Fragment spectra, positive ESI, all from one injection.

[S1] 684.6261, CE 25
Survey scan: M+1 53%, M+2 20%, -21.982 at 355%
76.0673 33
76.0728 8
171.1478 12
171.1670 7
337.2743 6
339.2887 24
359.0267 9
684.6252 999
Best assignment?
Ion formula C43H83NNaO3+; adduct and structure open. This ion alone may not settle the call. Observed at 825 s.

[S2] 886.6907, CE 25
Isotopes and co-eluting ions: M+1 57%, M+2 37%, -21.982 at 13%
79.0547 310 C6H7+
81.0703 640 C6H9+
83.0860 184 C6H11+
91.0546 381 C7H7+
93.0702 434 C7H9+
95.0859 640 C7H11+
97.1014 161 C7H13+
105.0700 256 C8H9+
107.0858 266 C8H11+
109.1013 345 C8H13+
117.0697 154 C9H9+
119.0855 264 C9H11+
121.1012 579 C9H13+
123.1168 213 C9H15+
131.0853 261 C10H11+
133.1010 339 C10H13+
135.1167 347 C10H15+
145.1010 217 C11H13+
147.1169 201 C11H15+
149.1324 173 C11H17+
159.1166 180 C12H15+
161.1320 212 C12H17+
184.0729 186 C9H12O4+•
187.1475 146
337.2728 628
339.2880 182
541.4243 693 C35H57O4+
567.4388 228
573.4866 413 C37H65O4+
575.5025 999 C37H67O4+
589.4857 785 C37H65O5+
599.5024 187 C39H67O4+
613.4820 675 C39H65O5+
621.4879 241 C41H65O4+
647.5044 299 C43H67O4+
851.7113 231
What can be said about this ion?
C57H92NO6+; most likely C57H88O6 as [M+NH4]+. No structure assigned. Likely class: Glycerolipids. Observed at 825 s.

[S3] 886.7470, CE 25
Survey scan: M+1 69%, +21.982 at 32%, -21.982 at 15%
79.0547 240 C6H7+
81.0703 531 C6H9+
83.0860 139 C6H11+
91.0546 260 C7H7+
93.0702 326 C7H9+
95.0859 479 C7H11+
105.0700 213 C8H9+
107.0857 222 C8H11+
109.1014 248 C8H13+
117.0699 107 C9H9+
119.0856 199 C9H11+
121.1012 442 C9H13+
123.1167 182 C9H15+
131.0855 182 C10H11+
133.1011 256 C10H13+
135.1167 229 C10H15+
145.1009 142 C11H13+
147.1166 144 C11H15+
149.1322 133 C11H17+
159.1166 112 C12H15+
161.1322 153 C12H17+
184.0731 130 C9H12O4+•
187.1478 110 C14H19+
263.2366 127 C18H31O+
277.2162 112 C18H29O2+
337.2728 400
541.4246 442 C35H57O4+
567.4409 130
573.4861 262
575.5026 999 C37H67O4+
589.4850 705 C37H65O5+
599.5029 160 C39H67O4+
613.4815 557 C39H65O5+
621.4872 152
647.5029 206
851.7121 159 C55H95O6+ (loss of H2O + NH3)
Best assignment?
Tentative composition C55H100NO7+. Observed at 826 s.

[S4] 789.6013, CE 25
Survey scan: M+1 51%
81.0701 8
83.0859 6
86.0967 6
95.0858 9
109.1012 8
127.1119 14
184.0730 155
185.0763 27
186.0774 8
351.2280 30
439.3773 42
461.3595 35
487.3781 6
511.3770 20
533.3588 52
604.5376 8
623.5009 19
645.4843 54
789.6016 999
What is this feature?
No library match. No confident formula. Small ions: 127.1119 C8H15O+, 109.1012 C8H13+, 95.0858 C7H11+, 81.0701 C6H9+. Observed at 827 s.

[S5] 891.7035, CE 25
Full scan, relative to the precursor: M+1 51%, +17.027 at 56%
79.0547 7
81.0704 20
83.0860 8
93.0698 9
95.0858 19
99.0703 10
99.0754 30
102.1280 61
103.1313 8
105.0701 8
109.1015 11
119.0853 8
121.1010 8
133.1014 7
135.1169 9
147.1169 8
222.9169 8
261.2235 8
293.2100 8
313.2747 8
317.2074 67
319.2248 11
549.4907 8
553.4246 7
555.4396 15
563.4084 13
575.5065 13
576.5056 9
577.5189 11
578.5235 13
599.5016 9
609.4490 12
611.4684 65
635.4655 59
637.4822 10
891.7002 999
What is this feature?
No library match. No confident formula. Small ions: 147.1169 C11H15+, 135.1169 C10H15+, 133.1014 C10H13+, 121.1010 C9H13+, 119.0853 C9H11+, 109.1015 C8H13+, 105.0701 C8H9+, 102.1280 C6H16N+, 95.0858 C7H11+, 93.0698 C7H9+, 83.0860 C6H11+, 81.0704 C6H9+, 79.0547 C6H7+. Observed at 827 s.

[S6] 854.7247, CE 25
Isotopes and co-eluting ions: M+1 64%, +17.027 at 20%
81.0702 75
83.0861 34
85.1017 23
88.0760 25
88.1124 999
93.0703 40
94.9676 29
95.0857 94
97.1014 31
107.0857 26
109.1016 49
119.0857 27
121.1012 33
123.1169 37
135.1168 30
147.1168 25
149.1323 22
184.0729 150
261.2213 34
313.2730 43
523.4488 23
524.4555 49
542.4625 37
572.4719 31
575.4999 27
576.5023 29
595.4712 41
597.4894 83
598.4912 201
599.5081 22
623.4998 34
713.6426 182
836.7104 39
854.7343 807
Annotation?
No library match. No confident formula. Small ions: 95.0857 C7H11+, 88.1124 C5H14N+, 81.0702 C6H9+. Observed at 828 s.

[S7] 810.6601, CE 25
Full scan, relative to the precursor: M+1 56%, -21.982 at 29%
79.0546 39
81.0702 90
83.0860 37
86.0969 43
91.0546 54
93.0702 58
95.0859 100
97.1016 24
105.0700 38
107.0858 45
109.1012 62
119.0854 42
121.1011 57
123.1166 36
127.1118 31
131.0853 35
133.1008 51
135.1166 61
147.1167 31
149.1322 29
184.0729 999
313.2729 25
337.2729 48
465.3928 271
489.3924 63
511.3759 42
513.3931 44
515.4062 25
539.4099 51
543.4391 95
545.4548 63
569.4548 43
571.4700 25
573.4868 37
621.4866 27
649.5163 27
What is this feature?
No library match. No confident formula. Small ions: 135.1166 C10H15+, 133.1008 C10H13+, 121.1011 C9H13+, 109.1012 C8H13+, 95.0859 C7H11+, 93.0702 C7H9+, 91.0546 C7H7+, 81.0702 C6H9+. Observed at 828 s.

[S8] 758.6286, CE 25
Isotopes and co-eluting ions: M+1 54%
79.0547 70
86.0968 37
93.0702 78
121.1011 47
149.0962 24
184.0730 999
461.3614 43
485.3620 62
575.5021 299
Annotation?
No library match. No confident formula. Small ions: 93.0702 C7H9+, 79.0547 C6H7+. Observed at 829 s.

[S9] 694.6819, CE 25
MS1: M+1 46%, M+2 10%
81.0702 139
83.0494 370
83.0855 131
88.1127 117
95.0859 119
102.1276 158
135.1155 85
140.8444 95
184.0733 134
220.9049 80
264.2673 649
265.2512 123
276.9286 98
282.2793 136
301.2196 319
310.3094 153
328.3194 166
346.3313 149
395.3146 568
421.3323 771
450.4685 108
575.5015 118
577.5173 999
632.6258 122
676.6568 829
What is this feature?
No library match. No confident formula. Small ions: 102.1276 C6H16N+, 95.0859 C7H11+, 88.1127 C5H14N+, 83.0855 C6H11+, 83.0494 C5H7O+, 81.0702 C6H9+. Observed at 829 s.

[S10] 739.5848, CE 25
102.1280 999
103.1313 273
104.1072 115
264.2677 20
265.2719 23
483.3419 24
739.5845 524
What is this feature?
Tentative composition C45H80NaO6+. This ion alone may not settle the call. Much of the strong signal is not assigned to this ion. The spectrum may be mixed. Observed at 829 s.

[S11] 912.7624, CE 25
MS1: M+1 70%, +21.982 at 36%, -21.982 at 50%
79.0548 246 C6H7+
81.0703 545 C6H9+
83.0858 155 C6H11+
91.0546 275 C7H7+
93.0702 342 C7H9+
95.0859 573 C7H11+
105.0701 191 C8H9+
107.0858 239 C8H11+
109.1012 332 C8H13+
117.0699 135 C9H9+
119.0855 269 C9H11+
121.1012 393 C9H13+
123.1167 210 C9H15+
131.0854 220 C10H11+
133.1010 238 C10H13+
135.1167 320 C10H15+
145.1011 205 C11H13+
147.1167 191 C11H15+
149.1321 176 C11H17+
159.1165 188 C12H15+
161.1320 202 C12H17+
173.1320 130 C13H17+
175.1481 133 C13H19+
201.1632 179
263.2361 124
279.2317 171 C18H31O2+
309.2420 220 C19H33O3+
337.2732 180 C21H37O3+
567.4388 250
575.5034 197 C37H67O4+
593.4548 301
599.5032 630 C39H67O4+
601.5183 894 C39H69O4+
613.4819 490 C39H65O5+
615.4979 999 C39H67O5+
877.7250 135
Annotation?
Tentative composition C57H102NO7+. Observed at 830 s.

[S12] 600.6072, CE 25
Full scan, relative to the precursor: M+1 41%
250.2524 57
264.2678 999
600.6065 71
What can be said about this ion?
Tentative composition C41H78NO+. This ion alone may not settle the call. Observed at 830 s.

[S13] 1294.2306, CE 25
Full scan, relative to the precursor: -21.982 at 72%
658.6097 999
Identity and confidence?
Ion formula C82H162N2NaO6+; adduct and structure open. This ion alone may not settle the call. Much of the strong signal is not assigned to this ion. Observed at 831 s.

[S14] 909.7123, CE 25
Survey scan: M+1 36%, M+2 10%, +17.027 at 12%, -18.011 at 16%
81.0703 38 C6H9+
95.0858 38 C7H11+
101.0759 30
247.1299 45 C13H20NaO3+
317.2083 54 C18H30NaO3+
333.2018 35
335.2184 131
461.3605 53 C27H50NaO4+
485.3594 45 C29H50NaO4+
541.3854 40 C32H54NaO5+
565.3860 52 C34H54NaO5+
575.5038 51
597.4878 97
611.4630 38
627.4557 30
629.4753 91 C37H66NaO6+
635.4635 49 C39H64NaO5+
653.4745 118 C39H66NaO6+
656.4982 74
669.5071 93 C40H70NaO6+
683.5234 33
725.5652 45
739.5856 54
740.5895 39
769.5944 107 C46H82NaO7+ (loss of C9H16O)
779.6100 87
780.6224 97 C48H85NaO6+•
781.5928 75
791.6149 32
793.6303 37
797.6223 33
809.6223 33
821.6252 936 C50H86NaO7+ (loss of C5H12O)
835.6362 25
891.7034 360 C55H96NaO7+ (loss of H2O)
909.7130 999 precursor
Identity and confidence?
Tentative composition C55H98NaO8+. Observed at 831 s.

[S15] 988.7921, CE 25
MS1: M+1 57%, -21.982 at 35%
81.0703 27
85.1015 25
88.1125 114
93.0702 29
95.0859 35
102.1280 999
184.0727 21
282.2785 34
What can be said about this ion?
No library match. No confident formula. Small ions: 102.1280 C6H16N+, 88.1125 C5H14N+. Observed at 832 s.

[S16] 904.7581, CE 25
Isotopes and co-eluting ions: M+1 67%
79.0548 140 C6H7+
81.0704 458 C6H9+
83.0860 184 C6H11+
85.1018 102 C6H13+
91.0546 101 C7H7+
93.0704 211 C7H9+
95.0859 461 C7H11+
97.1015 138 C7H13+
107.0858 142 C8H11+
109.1014 283 C8H13+
121.1012 215 C9H13+
123.1169 183 C9H15+
133.1013 110 C10H13+
135.1167 171 C10H15+
139.1118 109 C9H15O+
147.1167 156 C11H15+
149.1322 170 C11H17+
161.1322 152 C12H17+
163.1479 135 C12H19+
243.2109 130 C18H27+
261.2209 273 C18H29O+
263.2367 126 C18H31O+
277.2159 346 C18H29O2+
293.2102 260
313.2730 207
317.2466 121
337.2728 120
573.4874 285 C37H65O4+
575.5027 999 C37H67O4+
577.5172 145
589.4817 225 C37H65O5+
597.4872 441
603.5373 111 C39H71O4+
613.4824 324
631.4860 131
853.7288 191
Best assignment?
Tentative composition C55H102NO8+. Observed at 832 s.

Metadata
MS platform: Thermo Q Exactive Plus Orbitrap
Sample: run type: pooled QC; method: positive mode, reversed phase C18; material: Liver; chromatography: Reversed phase; ACQUITY UPLC CSH C18 (100 x 2.1mm,1.7um)
Project: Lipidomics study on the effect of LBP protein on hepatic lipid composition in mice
